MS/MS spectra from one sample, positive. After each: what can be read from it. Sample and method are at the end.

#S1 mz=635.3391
large, over 33% | 70.0645 [C4H8N+], 314.1710 [C14H24N3O5+]
medium, 8 to 33% | 84.0436 [C4H6NO+], 86.0960 [C5H12N+], 217.1181 [C9H17N2O4+]
small, up to 8% | 71.0680, 102.0545, 116.0708, 181.0978, 211.1436 [C11H19N2O2+], 217.1340 [C13H17N2O+], 245.1284 [C14H17N2O2+], 277.0851, 296.1595, 315.1742, 360.1923, 391.2345, 427.2556
Result: C30H47N6O9+; most likely C30H46N6O9 as [M+H]+. No structure assigned. RT = 493 s.
Ranked candidates for C30H46N6O9 [M+H]+: 0.12 CC(C)CC(NC(=O)C1CCCN1C(=O)C1CCC(=O)N1)C(=O)N1CCCC1C(=O)N1CCCC1C(=O)NC(C(=O)O)C(C)O (in silico); 0.88 none of these

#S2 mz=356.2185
large, over 33% | 70.0650 [C4H8N+], 86.0960 [C5H12N+]
medium, 8 to 33% | 72.0805 [C4H10N+], 87.0998, 116.0696, 171.1136 [C8H15N2O2+], 213.1224
small, up to 8% | 74.0591, 84.0439 [C4H6NO+], 84.0809 [C5H10N+], 109.0408, 110.0697, 120.0799 [C8H10N+], 129.1045, 130.0646 [C9H8N+], 130.0853, 169.1340 [C9H17N2O+], 298.1735
Result: Tentative composition C17H30N3O5+. RT = 493 s

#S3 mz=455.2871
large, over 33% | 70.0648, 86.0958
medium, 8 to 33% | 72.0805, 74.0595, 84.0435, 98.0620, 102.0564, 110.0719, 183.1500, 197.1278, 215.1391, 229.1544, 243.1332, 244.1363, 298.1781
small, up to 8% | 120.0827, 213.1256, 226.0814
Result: Fragments with one fitting formula: 74.0595 C3H8NO+, 72.0805 C4H10N+, 70.0648 C4H8N+. Often a marker: 70.0648 (proline immonium); isomers are possible. RT = 494 s

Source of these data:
Organism or sample type: Pseudomonas aeruginosa
MS platform: timsTOF Pro
Medium: LB medium
Strain: isolate CH2690
Material: bacterial cell pellet
Extract: methanol
Method: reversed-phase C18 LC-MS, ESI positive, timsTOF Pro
Time: grown to OD600 about 2
Project: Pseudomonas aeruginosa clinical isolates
